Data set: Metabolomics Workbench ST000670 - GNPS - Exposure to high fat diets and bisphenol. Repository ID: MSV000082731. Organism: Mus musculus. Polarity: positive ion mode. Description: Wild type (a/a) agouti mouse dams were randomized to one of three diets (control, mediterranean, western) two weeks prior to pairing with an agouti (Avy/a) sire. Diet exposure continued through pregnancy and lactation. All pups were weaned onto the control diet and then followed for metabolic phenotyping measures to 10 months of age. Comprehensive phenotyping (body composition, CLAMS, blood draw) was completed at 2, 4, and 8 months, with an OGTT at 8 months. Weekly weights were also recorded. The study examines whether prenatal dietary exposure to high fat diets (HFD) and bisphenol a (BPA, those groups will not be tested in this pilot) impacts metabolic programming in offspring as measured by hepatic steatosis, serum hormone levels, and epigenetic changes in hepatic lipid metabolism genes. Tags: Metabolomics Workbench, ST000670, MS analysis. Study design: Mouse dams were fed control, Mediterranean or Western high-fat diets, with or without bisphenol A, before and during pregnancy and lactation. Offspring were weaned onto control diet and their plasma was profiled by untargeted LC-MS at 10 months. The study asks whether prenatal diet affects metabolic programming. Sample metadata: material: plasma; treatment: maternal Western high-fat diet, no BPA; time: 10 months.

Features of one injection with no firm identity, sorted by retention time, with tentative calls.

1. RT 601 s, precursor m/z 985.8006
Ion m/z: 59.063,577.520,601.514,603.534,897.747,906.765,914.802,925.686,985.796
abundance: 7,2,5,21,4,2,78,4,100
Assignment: Tentative composition C63H105N2O6+. Another ion of the same compound would help confirm this.
Fragment ions: 985.796 = C63H105N2O6+ (precursor) | 914.802 = C61H104NO4+ loss of C2HNO2 | 897.747 = C59H97N2O4+ loss of C4H8O2

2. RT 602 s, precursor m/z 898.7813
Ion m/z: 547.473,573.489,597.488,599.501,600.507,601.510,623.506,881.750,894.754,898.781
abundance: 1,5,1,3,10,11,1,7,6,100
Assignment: Tentative composition C57H102NO6+. What was isolated is the M+2 isotope of that ion.

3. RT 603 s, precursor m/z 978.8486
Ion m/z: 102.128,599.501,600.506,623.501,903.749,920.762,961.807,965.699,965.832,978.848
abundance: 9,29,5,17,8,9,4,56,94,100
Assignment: Tentative composition C63H112NO6+.

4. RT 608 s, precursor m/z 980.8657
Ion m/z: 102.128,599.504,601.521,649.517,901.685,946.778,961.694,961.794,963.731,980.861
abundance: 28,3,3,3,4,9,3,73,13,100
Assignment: Tentative composition C63H114NO6+.

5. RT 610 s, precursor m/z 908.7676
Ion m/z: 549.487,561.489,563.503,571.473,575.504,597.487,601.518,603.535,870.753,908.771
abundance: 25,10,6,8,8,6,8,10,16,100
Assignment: Tentative composition C58H102NO6+.
Fragment ions: 908.771 = C58H102NO6+ (precursor) | 870.753 = C55H100NO6+ loss of C3H2 | 603.535 = C39H71O4+ | 601.518 = C39H69O4+ | 597.487 = C39H65O4+ | 575.504 = C37H67O4+ | 571.473 = C37H63O4+ | 563.503 = C36H67O4+ | 561.489 = C36H65O4+ | 549.487 = C35H65O4+

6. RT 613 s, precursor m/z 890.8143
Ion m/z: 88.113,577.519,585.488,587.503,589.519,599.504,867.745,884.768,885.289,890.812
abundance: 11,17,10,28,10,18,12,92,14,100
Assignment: Ion formula C56H108NO6+; adduct and structure open. This scan alone may not settle the call. Much of the strong signal is not assigned to this ion.

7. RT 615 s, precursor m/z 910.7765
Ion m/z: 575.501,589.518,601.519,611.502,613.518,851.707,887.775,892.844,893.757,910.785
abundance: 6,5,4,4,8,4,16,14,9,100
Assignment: Tentative composition C58H102NO6+. What was isolated is the M+2 isotope of that ion.

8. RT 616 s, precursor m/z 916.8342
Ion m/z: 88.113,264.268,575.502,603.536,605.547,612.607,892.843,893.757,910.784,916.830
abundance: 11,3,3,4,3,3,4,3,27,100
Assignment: Tentative composition C58H110NO6+.
